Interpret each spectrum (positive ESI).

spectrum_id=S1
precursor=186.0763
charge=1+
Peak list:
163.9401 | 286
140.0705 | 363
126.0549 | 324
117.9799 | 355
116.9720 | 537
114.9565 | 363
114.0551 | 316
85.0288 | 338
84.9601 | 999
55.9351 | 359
Composition C8H12NO4+; not identified further. A better scan would help confirm this. Much of the strong signal is not assigned to this ion. It comes off at 108 s.

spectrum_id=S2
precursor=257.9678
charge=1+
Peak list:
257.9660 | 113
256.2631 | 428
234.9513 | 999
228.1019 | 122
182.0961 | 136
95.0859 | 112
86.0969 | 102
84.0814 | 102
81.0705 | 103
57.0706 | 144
Likely inorganic or metal-containing ion. A better scan would help confirm this. Estimated probability 0.71. It comes off at 110 s.

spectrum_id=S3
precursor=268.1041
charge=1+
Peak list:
251.1990 | 86
136.0618 | 999 C5H6N5+
95.0859 | 177 C7H11+
93.0701 | 91 C7H9+
84.0812 | 117 C5H10N+
81.0704 | 179 C6H9+
69.0705 | 148 C5H9+
67.0548 | 151 C5H7+
57.0706 | 153 C4H9+
55.0549 | 101 C4H7+
Likely Adenosine, Nc1ncnc2c1ncn2C1OC(CO)C(O)C1O or a close isomer (C10H13N5O4, [M+H]+). Estimated probability 0.84. It comes off at 110 s.
Structure candidates for C10H13N5O4 [M+H]+, most likely first: Adenosine, Nc1ncnc2c1ncn2C1OC(CO)C(O)C1O 48% | other 52%

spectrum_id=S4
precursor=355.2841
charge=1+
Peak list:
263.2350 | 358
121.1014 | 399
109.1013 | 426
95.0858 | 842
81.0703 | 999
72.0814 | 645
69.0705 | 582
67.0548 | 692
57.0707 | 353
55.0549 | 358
Small ions: 121.1014 C9H13+, 109.1013 C8H13+, 95.0858 C7H11+, 81.0703 C6H9+, 72.0814 C4H10N+, 69.0705 C5H9+, 67.0548 C5H7+, 57.0707 C4H9+, 55.0549 C4H7+. It comes off at 109 s.

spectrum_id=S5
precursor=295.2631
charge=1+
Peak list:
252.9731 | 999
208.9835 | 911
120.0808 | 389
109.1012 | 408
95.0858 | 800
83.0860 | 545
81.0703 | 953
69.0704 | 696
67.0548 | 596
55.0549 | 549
Small ions: 109.1012 C8H13+, 95.0858 C7H11+, 83.0860 C6H11+, 81.0703 C6H9+, 69.0704 C5H9+, 67.0548 C5H7+, 55.0549 C4H7+. It comes off at 107 s.

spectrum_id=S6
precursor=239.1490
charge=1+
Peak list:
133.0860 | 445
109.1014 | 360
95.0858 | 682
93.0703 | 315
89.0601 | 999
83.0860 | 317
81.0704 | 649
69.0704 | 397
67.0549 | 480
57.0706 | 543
Small ions: 133.0860 C6H13O3+, 89.0601 C4H9O2+, 67.0549 C5H7+, 57.0706 C4H9+. Often a marker: 133.0860 (polyethylene glycol unit), 89.0601 (polyethylene glycol unit); isomers are possible. It comes off at 107 s.

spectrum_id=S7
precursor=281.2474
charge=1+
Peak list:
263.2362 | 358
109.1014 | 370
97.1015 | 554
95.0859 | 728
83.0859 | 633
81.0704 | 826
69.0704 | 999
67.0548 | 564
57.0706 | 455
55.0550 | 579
Small ions: 109.1014 C8H13+, 97.1015 C7H13+, 95.0859 C7H11+, 83.0859 C6H11+, 81.0704 C6H9+, 69.0704 C5H9+, 67.0548 C5H7+, 57.0706 C4H9+, 55.0550 C4H7+. It comes off at 109 s.

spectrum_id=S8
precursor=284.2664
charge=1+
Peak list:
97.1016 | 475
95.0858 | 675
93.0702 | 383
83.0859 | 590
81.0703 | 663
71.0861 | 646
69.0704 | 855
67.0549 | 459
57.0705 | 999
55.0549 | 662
Small ions: 83.0859 C6H11+, 81.0703 C6H9+, 71.0861 C5H11+, 69.0704 C5H9+, 67.0549 C5H7+, 57.0705 C4H9+, 55.0549 C4H7+. It comes off at 106 s.

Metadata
Organism: Mus musculus
Mass spectrometer: Q Exactive Plus
Material: oesophagus
Method: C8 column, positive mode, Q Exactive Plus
Strain: C3H/HeJ
Health: acute Chagas disease
Time: 17 days after infection
Treatment: infected, benznidazole
Title: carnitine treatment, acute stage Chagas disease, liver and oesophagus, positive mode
